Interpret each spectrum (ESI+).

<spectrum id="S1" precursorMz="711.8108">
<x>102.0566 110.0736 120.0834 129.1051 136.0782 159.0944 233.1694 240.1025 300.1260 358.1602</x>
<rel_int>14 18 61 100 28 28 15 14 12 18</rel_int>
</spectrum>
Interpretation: No confident match or formula. Retention 5.4 min.

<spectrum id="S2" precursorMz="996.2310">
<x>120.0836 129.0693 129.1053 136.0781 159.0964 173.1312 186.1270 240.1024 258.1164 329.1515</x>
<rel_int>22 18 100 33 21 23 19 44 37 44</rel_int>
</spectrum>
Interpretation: Low-mass fragments fit 173.1312 C13H17+, 129.0693 C10H9+. Retention 5.3 min.

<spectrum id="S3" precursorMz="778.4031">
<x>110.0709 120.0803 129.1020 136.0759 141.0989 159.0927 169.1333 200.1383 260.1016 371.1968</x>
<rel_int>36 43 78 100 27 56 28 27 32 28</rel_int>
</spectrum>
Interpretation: Low-mass fragments fit 169.1333 C9H17N2O+, 136.0759 C8H10NO+. Possible markers: 136.0759 (tyrosine immonium). Retention 5.7 min.

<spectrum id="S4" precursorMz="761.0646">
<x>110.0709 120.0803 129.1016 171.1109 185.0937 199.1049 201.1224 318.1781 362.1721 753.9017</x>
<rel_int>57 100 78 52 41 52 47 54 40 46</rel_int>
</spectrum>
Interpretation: No confident match or formula. Retention 5.1 min.

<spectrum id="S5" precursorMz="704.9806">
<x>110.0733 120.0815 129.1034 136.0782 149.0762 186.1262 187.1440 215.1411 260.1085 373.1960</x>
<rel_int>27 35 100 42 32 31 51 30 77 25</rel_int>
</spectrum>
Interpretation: No confident match or formula. Retention 5.4 min.

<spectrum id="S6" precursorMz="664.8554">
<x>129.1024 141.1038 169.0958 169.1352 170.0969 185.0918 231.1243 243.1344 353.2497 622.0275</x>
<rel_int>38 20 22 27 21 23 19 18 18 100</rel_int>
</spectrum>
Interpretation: Unassigned. Retention 5.7 min.

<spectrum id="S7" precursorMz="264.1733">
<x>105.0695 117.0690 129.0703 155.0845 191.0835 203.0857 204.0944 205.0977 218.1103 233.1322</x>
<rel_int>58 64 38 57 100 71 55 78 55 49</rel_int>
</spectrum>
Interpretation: Precursor loses CH5N to 233.1322. Low-mass fragments fit 155.0845 C12H11+, 129.0703 C10H9+, 117.0690 C9H9+, 105.0695 C8H9+. Retention 5.9 min.

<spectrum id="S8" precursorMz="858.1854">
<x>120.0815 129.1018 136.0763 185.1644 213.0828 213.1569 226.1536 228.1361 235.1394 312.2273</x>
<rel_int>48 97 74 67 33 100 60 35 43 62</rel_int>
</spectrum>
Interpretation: No confident match or formula. Retention 5.9 min.

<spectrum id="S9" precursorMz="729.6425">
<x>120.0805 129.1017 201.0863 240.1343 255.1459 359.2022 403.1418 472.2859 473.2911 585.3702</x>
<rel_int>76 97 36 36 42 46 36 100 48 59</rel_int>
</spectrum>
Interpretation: No confident match or formula. Retention 5.1 min.

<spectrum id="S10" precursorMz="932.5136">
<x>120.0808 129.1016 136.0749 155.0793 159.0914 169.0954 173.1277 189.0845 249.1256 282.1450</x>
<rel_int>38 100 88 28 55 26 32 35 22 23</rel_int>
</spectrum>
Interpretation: Not annotated. Retention 5.6 min.

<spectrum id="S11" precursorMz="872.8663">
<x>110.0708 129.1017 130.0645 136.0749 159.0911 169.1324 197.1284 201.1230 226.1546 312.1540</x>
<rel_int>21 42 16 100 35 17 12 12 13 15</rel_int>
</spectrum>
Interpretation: Low-mass fragments fit 159.0911 C10H11N2+, 130.0645 C9H8N+. Possible markers: 159.0911 (tryptophan immonium), 130.0645 (indole methylene). Retention 5.4 min.

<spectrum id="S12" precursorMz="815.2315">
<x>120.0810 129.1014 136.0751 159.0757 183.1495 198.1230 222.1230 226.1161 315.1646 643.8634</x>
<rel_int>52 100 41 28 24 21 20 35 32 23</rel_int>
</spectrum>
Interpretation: Low-mass fragments fit 159.0757 C6H11N2O3+. Retention 5.8 min.

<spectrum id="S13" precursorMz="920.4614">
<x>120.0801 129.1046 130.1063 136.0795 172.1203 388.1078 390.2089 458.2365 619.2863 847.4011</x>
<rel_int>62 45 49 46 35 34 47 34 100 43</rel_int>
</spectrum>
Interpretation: No confident match or formula. Retention 5.3 min.

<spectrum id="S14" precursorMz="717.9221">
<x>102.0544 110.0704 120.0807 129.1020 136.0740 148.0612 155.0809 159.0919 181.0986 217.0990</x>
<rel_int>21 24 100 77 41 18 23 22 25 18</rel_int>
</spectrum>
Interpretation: Low-mass fragments fit 110.0704 C5H8N3+, 102.0544 C4H8NO2+. Possible markers: 110.0704 (histidine immonium). Retention 6.1 min.

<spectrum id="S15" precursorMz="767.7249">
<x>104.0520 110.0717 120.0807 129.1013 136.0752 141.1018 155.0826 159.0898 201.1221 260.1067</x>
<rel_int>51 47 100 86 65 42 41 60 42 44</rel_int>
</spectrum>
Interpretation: Unknown. Retention 6.1 min.

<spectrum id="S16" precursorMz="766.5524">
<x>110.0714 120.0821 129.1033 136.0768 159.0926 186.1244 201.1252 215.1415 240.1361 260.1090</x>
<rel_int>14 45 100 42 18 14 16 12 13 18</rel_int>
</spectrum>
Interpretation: No confident match or formula. Retention 5.4 min.

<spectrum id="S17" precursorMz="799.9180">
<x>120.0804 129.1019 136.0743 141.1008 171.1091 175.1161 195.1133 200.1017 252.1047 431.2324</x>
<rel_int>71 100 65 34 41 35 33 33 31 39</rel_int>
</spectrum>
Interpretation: Unknown. Retention 5.7 min.

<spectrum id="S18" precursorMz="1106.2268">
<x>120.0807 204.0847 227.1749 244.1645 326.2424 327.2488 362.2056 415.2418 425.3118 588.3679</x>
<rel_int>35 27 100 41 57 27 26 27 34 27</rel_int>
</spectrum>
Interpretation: Unassigned. Retention 6.2 min.

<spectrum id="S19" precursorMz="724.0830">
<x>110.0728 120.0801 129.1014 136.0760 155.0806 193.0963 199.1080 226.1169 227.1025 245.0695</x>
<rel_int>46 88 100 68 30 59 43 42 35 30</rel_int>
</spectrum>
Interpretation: Low-mass fragments fit 136.0760 C8H10NO+. Possible markers: 136.0760 (tyrosine immonium). Retention 5.9 min.

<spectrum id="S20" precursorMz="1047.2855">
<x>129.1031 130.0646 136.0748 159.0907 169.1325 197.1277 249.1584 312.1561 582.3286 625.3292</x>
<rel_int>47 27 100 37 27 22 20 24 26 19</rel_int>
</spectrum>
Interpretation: Low-mass fragments fit 159.0907 C10H11N2+, 130.0646 C9H8N+. Possible markers: 159.0907 (tryptophan immonium), 130.0646 (indole methylene). Retention 5.5 min.

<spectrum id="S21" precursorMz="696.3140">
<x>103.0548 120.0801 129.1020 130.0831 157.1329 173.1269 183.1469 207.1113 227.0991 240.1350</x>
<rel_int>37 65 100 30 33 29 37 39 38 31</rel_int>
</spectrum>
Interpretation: Low-mass fragments fit 103.0548 C8H7+. Retention 5.0 min.

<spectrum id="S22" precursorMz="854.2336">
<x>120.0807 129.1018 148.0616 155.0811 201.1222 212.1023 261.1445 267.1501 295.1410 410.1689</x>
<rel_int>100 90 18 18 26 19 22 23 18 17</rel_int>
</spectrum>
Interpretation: Not annotated. Retention 6.1 min.

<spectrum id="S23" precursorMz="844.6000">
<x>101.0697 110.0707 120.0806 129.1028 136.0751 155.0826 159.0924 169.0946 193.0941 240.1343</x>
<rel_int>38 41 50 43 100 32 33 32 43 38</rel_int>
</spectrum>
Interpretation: Low-mass fragments fit 101.0697 C4H9N2O+. Retention 5.9 min.

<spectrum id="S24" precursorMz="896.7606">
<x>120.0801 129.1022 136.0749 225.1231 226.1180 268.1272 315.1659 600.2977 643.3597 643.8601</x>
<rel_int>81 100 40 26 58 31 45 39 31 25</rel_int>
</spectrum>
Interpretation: No annotation. Retention 5.8 min.

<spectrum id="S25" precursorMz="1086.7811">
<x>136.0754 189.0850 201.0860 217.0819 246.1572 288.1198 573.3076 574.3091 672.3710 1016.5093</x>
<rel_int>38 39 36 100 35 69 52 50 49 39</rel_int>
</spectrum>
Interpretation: Low-mass fragments fit 136.0754 C8H10NO+. Possible markers: 136.0754 (tyrosine immonium). Retention 5.6 min.

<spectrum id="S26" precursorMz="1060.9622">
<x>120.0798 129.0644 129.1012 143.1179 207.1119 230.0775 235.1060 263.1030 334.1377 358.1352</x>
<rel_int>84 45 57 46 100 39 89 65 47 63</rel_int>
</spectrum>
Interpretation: Low-mass fragments fit 143.1179 C7H15N2O+. Retention 5.5 min.

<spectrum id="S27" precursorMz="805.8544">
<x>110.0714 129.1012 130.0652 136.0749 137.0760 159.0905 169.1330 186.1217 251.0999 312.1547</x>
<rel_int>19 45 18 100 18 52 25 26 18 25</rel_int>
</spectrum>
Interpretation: Low-mass fragments fit 159.0905 C10H11N2+, 130.0652 C9H8N+. Possible markers: 159.0905 (tryptophan immonium), 130.0652 (indole methylene). Retention 5.5 min.

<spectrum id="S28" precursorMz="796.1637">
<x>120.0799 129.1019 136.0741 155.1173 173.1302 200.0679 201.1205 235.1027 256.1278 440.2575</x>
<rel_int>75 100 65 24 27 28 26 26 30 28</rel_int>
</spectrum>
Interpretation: No annotation. Retention 5.7 min.

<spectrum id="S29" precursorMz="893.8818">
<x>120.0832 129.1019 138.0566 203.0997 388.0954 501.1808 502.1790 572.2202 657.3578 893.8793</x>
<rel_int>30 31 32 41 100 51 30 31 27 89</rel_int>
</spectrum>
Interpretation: No annotation. Retention 5.2 min.

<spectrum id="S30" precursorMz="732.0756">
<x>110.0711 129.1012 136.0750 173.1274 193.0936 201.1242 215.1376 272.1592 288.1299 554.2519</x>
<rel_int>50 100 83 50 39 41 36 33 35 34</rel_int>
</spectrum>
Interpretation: No annotation. Retention 5.9 min.

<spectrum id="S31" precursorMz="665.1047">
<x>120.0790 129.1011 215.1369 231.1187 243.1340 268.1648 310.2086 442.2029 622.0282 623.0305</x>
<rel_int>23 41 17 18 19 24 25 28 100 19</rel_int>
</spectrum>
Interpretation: Not annotated. Retention 5.7 min.

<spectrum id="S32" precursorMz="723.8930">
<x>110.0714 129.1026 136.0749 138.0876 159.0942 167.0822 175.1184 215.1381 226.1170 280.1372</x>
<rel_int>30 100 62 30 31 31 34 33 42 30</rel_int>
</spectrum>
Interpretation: Unassigned. Retention 6.1 min.

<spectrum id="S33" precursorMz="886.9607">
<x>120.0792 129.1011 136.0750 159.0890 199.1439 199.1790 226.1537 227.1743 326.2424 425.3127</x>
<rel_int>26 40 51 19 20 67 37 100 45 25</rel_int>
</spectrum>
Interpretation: No confident match or formula. Retention 6.0 min.

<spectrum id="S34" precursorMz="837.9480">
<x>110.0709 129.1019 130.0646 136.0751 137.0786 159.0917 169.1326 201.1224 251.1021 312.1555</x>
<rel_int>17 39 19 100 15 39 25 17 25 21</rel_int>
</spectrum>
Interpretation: Low-mass fragments fit 130.0646 C9H8N+. Possible markers: 130.0646 (indole methylene). Retention 5.4 min.

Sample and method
Organism: Homo sapiens
Instrument: maXis
Sample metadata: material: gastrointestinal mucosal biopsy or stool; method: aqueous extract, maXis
Project: Human dataset
Repository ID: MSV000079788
